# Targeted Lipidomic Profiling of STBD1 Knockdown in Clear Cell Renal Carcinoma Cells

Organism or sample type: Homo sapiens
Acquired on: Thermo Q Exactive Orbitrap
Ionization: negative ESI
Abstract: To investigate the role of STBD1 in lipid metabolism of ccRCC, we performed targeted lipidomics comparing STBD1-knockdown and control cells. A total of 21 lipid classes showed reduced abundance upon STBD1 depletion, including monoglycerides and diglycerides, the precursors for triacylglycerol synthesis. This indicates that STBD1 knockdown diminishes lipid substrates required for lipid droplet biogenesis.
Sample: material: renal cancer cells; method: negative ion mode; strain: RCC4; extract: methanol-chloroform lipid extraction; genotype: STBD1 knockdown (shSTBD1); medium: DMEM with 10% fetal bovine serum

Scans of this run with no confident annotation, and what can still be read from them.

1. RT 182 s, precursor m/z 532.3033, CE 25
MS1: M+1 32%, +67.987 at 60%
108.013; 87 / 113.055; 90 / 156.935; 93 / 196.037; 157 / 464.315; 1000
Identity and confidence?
Ranked ion formulas (unconfirmed): C26H47NO8P-, score 0.23. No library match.

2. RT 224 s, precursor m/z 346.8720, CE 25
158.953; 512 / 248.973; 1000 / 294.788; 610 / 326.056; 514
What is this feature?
Likely inorganic or metal-containing ion. (p = 0.65)

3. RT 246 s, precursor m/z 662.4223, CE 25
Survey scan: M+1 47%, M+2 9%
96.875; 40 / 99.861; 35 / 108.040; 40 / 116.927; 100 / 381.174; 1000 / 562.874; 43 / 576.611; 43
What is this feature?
Ranked ion formulas (unconfirmed): C44H56NO4-, score 0.54. Top candidate: [M-H]- of C44H57NO4. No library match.

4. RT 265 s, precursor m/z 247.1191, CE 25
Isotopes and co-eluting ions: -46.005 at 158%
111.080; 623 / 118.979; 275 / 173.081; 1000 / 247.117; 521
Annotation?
Best ion formula, uncertain: C11H19O6-. (p = 0.64)

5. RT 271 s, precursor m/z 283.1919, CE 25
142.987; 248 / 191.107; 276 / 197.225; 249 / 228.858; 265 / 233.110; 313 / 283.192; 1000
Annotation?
Best ion formula, uncertain: C16H27O4-. A better scan would help confirm this.

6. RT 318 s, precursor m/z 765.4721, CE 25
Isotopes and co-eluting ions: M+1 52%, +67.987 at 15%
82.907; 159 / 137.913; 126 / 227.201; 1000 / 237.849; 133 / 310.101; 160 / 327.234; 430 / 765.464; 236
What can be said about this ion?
Best ion formula, uncertain: C42H70O10P-.

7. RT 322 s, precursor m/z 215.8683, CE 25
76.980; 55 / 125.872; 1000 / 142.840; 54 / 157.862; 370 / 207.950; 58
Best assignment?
Likely inorganic or metal-containing ion. (p = 0.65)

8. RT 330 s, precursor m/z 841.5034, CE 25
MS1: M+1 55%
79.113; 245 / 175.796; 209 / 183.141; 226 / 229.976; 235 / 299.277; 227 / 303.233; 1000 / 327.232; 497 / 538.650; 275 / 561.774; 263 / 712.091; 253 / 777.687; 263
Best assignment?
Best ion formula, uncertain: C48H74O10P-.
